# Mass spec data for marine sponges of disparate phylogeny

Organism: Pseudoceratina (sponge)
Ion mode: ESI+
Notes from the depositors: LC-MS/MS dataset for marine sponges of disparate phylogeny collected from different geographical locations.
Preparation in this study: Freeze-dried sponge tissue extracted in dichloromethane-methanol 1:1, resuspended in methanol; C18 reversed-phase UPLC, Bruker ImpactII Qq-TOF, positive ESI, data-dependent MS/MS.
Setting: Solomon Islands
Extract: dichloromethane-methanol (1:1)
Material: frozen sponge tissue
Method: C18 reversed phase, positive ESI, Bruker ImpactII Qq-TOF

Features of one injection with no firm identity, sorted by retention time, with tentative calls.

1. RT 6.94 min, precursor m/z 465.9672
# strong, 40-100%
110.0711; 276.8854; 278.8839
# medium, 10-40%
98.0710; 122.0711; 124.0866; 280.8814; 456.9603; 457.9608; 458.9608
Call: No confident match or formula.

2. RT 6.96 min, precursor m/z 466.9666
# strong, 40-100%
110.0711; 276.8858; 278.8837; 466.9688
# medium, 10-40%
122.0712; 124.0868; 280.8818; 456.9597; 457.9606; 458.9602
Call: No annotation.

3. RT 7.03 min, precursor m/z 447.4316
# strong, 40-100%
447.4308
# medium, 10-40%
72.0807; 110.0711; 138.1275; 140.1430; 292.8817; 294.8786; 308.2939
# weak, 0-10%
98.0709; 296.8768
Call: Low-mass fragments fit 140.1430 C9H18N+, 138.1275 C9H16N+, 72.0807 C4H10N+.

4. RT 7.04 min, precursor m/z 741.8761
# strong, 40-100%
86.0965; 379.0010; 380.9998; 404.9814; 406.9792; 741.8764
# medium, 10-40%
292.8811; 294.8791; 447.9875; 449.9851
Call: Low-mass fragments fit 86.0965 C5H12N+. Often a marker: 86.0965 (leucine or isoleucine immonium); isomers are possible.

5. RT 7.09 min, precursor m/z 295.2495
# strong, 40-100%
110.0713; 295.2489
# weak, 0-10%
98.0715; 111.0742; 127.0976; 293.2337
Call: Peaks explained: 110.0713 C5H8N3+, 98.0715 C4H8N3+. Likely formula C16H30N4O ([M+H]+, ion C16H31N4O+).

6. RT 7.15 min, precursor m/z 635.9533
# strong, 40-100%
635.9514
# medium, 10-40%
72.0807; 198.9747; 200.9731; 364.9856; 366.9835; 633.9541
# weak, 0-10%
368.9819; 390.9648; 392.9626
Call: Likely inorganic or metal-containing ion.

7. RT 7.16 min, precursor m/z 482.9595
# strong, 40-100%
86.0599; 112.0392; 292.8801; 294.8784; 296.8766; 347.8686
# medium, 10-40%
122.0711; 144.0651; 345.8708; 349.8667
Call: Likely inorganic or metal-containing ion.

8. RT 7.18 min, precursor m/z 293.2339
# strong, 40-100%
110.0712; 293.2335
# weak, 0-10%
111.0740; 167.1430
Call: Likely formula C16H28N4O ([M+H]+, ion C16H29N4O+).

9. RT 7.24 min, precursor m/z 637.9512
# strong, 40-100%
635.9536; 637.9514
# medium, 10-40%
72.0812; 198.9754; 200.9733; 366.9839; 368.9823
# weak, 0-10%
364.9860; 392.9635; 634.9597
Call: Likely inorganic or metal-containing ion.

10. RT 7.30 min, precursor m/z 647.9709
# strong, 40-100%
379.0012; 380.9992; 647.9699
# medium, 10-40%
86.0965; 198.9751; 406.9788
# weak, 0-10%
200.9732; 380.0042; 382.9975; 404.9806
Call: Main product ions: 379.0012 C13H21Br2N2O+, 198.9751 C8H8BrO+, 86.0965 C5H12N+. Best ion formula, uncertain: C23H29Br3N3O4+. Class: Phenol ethers.

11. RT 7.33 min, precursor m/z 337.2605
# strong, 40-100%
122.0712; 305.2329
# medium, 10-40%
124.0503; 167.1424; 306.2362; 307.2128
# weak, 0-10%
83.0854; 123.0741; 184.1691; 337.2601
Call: Peaks explained: 305.2329 C17H29N4O+, 124.0503 C5H6N3O+, 122.0712 C6H8N3+. Best ion formula, uncertain: C18H33N4O2+.

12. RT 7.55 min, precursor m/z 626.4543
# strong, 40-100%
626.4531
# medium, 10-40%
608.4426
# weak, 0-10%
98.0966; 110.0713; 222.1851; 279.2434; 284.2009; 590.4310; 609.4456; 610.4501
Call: Best ion formula, uncertain: C37H60N3O5+.
Ranked candidates for C37H59N3O5 [M+H]+: CCCCCC1C=CC(CCCCCC(C(=O)O)C(O)CCC2(O)CC(CC3=CCNC(N)=C3)CC2CC2=NC=CC2)C(O)C1 (in silico): 0.14; CCCCCC1C=CC(CCCCCC(C(=O)O)C(O)C2C=CC3C(Cc4ccnc(N)c4)C(CNCC)CC3(O)C2)C(O)C1: 0.03; not listed: 0.83

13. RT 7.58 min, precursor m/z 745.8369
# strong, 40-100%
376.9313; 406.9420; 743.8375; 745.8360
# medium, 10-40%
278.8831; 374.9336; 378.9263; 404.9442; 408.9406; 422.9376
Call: Not annotated.

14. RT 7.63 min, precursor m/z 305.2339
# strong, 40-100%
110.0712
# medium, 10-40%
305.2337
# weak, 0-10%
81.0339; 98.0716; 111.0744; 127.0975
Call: Ranked ion formulas (unconfirmed): C17H29N4O+ 0.59; C16H33O5+ 0.10. If right, neutral C17H28N4O, [M+H]+. Assuming C17H29N4O+: fragments: 110.0712 C5H8N3+, 98.0716 C4H8N3+.

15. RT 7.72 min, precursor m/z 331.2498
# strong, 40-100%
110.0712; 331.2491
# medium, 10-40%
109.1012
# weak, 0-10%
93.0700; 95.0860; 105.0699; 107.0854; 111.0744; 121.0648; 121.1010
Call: Ranked ion formulas (unconfirmed): C18H35O5+ 0.21; C19H31N4O+ 0.08. Low-mass fragments fit 121.1010 C9H13+, 109.1012 C8H13+, 107.0854 C8H11+.

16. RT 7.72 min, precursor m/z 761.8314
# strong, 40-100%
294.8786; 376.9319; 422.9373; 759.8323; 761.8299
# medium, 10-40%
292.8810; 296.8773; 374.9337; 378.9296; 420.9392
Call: Unknown.

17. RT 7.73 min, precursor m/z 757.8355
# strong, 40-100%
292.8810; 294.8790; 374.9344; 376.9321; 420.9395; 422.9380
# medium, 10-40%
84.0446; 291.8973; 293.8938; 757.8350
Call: Low-mass fragments fit 84.0446 C4H6NO+. Often a marker: 84.0446 (glutamate or glutamine fragment); isomers are possible.

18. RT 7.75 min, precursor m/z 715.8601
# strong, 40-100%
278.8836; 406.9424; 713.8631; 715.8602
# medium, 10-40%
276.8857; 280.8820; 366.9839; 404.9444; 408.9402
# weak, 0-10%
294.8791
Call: Unassigned.

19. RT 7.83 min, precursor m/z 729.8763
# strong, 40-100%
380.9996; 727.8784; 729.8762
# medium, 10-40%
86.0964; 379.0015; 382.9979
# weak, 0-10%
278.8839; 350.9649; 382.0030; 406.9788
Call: Low-mass fragments fit 86.0964 C5H12N+. Often a marker: 86.0964 (leucine or isoleucine immonium); isomers are possible.

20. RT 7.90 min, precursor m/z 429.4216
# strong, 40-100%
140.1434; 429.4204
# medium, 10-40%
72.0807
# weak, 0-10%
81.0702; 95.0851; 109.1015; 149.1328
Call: Assigned ions: 140.1434 C9H18N+, 72.0807 C4H10N+. [M+H]+ of C29H52N2; a weak lead is CC(C)=CCNCCCCN(CC=C(C)C)CC1C(C)=CCC2C(C)(C)CCCC12C or something close to it.
Ranked candidates for C29H52N2 [M+H]+: CC(C)=CCNCCCCN(CC=C(C)C)CC1C(C)=CCC2C(C)(C)CCCC12C: 0.46; not listed: 0.54

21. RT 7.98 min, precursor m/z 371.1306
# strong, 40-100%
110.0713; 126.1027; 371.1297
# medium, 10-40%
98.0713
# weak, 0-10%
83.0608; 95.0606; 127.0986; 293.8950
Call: Low-mass fragments fit 95.0606 C5H7N2+, 83.0608 C4H7N2+.

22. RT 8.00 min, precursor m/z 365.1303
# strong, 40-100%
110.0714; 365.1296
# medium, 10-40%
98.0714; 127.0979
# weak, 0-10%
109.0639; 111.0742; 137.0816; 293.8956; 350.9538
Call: Ranked ion formulas (unconfirmed): C12H21N4O9+ 0.10.

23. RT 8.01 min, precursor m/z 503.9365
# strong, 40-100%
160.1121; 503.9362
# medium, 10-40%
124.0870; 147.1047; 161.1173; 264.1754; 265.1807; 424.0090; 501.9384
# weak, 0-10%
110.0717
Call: Low-mass fragments fit 160.1121 C11H14N+.

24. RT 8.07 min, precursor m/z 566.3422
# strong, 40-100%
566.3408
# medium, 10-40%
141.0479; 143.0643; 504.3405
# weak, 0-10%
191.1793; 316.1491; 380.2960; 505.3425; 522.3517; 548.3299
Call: Precursor loses H2O to 548.3299, CO2 to 522.3517.

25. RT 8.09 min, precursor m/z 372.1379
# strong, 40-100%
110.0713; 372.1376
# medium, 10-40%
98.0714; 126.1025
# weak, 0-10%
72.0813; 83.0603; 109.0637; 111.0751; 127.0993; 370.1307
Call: Ranked ion formulas (unconfirmed): C19H22N3O3S+ 0.75. If right, neutral C19H21N3O3S, [M+H]+. Low-mass fragments fit 72.0813 C4H10N+.

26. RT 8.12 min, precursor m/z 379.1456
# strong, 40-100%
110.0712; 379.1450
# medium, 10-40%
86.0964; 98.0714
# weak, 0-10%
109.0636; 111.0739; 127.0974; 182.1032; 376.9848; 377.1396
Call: Ranked ion formulas (unconfirmed): C13H23N4O9+ 0.18. Low-mass fragments fit 86.0964 C5H12N+. Often a marker: 86.0964 (leucine or isoleucine immonium); isomers are possible.

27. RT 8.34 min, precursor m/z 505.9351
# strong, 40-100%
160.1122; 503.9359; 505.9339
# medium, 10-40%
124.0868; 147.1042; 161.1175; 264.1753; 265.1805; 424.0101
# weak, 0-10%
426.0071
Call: Low-mass fragments fit 160.1122 C11H14N+.

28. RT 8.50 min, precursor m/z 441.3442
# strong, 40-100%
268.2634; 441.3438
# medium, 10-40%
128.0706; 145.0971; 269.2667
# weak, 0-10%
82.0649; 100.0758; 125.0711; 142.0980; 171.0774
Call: Ranked ion formulas (unconfirmed): C23H45N4O4+ 0.19.

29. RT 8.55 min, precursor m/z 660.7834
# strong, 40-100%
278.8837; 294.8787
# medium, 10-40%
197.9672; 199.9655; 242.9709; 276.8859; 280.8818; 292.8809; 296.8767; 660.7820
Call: Likely inorganic or metal-containing ion.

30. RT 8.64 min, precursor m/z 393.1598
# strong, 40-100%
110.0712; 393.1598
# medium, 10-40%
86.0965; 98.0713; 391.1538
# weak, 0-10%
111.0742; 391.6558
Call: Ranked ion formulas (unconfirmed): C26H21N2O2+ 0.17. Low-mass fragments fit 86.0965 C5H12N+.

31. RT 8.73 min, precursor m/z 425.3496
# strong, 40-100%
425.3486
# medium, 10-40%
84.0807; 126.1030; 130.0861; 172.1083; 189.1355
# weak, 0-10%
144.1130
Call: Fragments: 130.0861 C6H12NO2+, 84.0807 C5H10N+. Likely formula C23H44N4O3 ([M+H]+, ion C23H45N4O3+). Class: Carboxylic acids and derivatives.

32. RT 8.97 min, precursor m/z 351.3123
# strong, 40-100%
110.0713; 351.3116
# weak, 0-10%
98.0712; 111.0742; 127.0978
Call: Main product ions: 110.0713 C5H8N3+, 98.0712 C4H8N3+. Best ion formula, uncertain: C20H39N4O+.

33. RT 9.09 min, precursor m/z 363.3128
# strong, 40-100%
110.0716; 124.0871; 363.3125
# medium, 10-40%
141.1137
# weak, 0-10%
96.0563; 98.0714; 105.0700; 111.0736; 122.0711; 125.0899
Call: Ranked ion formulas (unconfirmed): C21H39N4O+ 0.48. Low-mass fragments fit 105.0700 C8H9+.

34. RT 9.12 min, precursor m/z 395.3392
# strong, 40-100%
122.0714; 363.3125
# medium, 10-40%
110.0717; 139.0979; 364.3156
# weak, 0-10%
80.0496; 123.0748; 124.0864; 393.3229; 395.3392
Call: Best ion formula, uncertain: C22H43N4O2+. This ion alone may not settle the call.
